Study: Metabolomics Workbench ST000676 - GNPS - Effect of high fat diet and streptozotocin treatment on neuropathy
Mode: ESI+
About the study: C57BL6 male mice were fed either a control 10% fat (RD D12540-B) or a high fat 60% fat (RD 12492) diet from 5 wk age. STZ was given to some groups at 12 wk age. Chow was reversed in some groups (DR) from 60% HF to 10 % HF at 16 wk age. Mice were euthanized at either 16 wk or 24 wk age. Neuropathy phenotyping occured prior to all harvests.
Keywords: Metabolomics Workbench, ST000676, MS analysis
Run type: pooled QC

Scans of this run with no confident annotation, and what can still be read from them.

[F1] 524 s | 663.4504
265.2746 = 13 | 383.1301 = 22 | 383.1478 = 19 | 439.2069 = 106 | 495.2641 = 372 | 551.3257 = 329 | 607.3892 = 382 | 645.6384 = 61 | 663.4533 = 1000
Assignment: Tentatively Tris(2,4-di-tert-butylphenyl)phosphate, CC(C)(C)c1ccc(OP(=O)(Oc2ccc(C(C)(C)C)cc2C(C)(C)C)Oc2ccc(C(C)(C)C)cc2C(C)(C)C)c(C(C)(C)C)c1 (C42H63O4P, [M+H]+). (p = 0.68).
Chance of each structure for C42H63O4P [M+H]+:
  68% Tris(2,4-di-tert-butylphenyl)phosphate, CC(C)(C)c1ccc(OP(=O)(Oc2ccc(C(C)(C)C)cc2C(C)(C)C)Oc2ccc(C(C)(C)C)cc2C(C)(C)C)c(C(C)(C)C)c1
  4% tris(3,5-ditert-butylphenyl) phosphate, CC(C)(C)c1cc(OP(=O)(Oc2cc(C(C)(C)C)cc(C(C)(C)C)c2)Oc2cc(C(C)(C)C)cc(C(C)(C)C)c2)cc(C(C)(C)C)c1
  28% not listed
Fragment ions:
  m/z 495.2641 C30H40O4P+ (C12H24 lost)
  m/z 551.3257 C34H48O4P+ (C8H16 lost)
  m/z 607.3892 C38H56O4P+ (C4H8 lost)
  m/z 663.4533 C42H64O4P+ precursor

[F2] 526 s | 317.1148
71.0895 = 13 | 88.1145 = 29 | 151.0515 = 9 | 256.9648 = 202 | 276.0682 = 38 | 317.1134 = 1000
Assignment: Tentative composition C16H22KO4+. This ion alone may not settle the call.

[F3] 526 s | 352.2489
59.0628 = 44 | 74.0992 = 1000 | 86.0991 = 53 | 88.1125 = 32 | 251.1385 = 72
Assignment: The ion is C20H34NO4+. A better scan would help confirm this.

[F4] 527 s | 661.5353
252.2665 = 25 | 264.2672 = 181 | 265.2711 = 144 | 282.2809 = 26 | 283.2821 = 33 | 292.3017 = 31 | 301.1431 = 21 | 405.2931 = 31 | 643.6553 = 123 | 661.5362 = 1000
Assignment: Tentative composition C36H73N2O8+. A better scan would help confirm this.

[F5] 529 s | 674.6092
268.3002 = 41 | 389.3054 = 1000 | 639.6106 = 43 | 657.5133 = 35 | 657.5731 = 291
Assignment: Likely formula C43H76O4 ([M+NH4]+, ion C43H80NO4+). Class: Glycerolipids. (p = 0.96).
Fragment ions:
  m/z 268.3002 C18H38N+
  m/z 389.3054 C25H41O3+

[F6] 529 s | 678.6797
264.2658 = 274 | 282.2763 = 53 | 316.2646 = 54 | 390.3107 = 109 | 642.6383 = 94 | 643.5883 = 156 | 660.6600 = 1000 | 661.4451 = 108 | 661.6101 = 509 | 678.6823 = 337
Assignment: Tentative composition C44H88NO3+. A better scan would help confirm this.

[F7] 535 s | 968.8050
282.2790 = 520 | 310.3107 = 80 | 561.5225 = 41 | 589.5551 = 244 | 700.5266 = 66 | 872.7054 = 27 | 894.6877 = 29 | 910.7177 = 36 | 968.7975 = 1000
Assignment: Tentatively CCCCCCCCC=CCCCCCCCC(=O)OC(COC=CCCCCCCCCCCCCCCCC)COP(=O)(O)OCCNC(=O)CCCCCCCCCCCCCCC or a related isomer (C57H110NO8P, [M+H]+). (p = 0.52).
Chance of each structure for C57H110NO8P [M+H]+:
  52% CCCCCCCCC=CCCCCCCCC(=O)OC(COC=CCCCCCCCCCCCCCCCC)COP(=O)(O)OCCNC(=O)CCCCCCCCCCCCCCC
  48% not listed
Fragment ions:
  m/z 282.2790 C18H36NO+
  m/z 310.3107 C20H40NO+
  m/z 561.5225 C37H69O3+
  m/z 589.5551 C39H73O3+
  m/z 700.5266 C39H75NO7P+
  m/z 872.7054 C50H99NO8P+ (C7H12 lost)
  m/z 968.7975 C57H111NO8P+ precursor

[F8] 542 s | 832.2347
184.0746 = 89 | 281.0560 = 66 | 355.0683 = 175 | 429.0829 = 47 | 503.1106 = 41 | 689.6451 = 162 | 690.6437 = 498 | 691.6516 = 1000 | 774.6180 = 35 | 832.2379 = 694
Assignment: Reads as siloxane background ion. A better scan would help confirm this. (p = 0.93)

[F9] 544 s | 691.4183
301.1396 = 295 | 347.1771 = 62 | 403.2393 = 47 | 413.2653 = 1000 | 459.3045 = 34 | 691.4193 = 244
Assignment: Tentative composition C40H60NaO8+. A better scan would help confirm this. (p = 0.73).
Fragment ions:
  m/z 301.1396 C16H22NaO4+
  m/z 691.4193 C40H60NaO8+ precursor

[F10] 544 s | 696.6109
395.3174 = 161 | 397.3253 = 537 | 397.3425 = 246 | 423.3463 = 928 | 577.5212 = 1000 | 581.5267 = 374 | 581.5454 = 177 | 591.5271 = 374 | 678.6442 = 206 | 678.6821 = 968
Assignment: Tentative composition C42H82NO6+. A better scan would help confirm this.

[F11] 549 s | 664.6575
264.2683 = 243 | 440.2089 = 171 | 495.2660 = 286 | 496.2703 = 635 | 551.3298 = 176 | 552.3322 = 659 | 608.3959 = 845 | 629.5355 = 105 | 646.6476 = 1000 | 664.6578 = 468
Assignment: Likely formula C43H85NO3 ([M+H]+, ion C43H86NO3+).

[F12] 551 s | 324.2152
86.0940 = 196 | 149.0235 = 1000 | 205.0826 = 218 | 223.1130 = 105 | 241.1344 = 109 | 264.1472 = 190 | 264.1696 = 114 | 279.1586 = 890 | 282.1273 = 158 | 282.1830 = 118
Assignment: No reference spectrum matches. Formula candidates: C18H30NO4+ 0.12. Precursor loses C2H7N to 279.1586.

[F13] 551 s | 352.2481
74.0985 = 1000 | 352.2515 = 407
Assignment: The ion is C20H34NO4+. A better scan would help confirm this.

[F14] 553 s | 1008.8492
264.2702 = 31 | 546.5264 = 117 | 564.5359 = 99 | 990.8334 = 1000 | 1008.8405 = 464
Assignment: Likely formula C60H113NO10 ([M+H]+, ion C60H114NO10+). Class: Sphingolipids. A better scan would help confirm this. (p = 0.88).
Chance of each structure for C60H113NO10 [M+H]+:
  40% CCCCCCC=CCCCCCCCCCC(=O)OC1C(OCC(NC(=O)C(O)CCCCCCCCCCCCCCCC)C(O)C=CCCCCCCCCCCCCC)OC(CO)C(O)C1O
  60% not listed
Fragment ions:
  m/z 564.5359 C36H70NO3+
  m/z 990.8334 C60H112NO9+ (H2O lost)
  m/z 1008.8405 C60H114NO10+ precursor

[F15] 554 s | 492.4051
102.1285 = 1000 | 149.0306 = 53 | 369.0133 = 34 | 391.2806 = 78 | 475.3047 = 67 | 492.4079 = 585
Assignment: Tentative composition C30H54NO4+. A better scan would help confirm this. (p = 0.73).
Fragment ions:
  m/z 102.1285 C6H16N+
  m/z 492.4079 C30H54NO4+ precursor
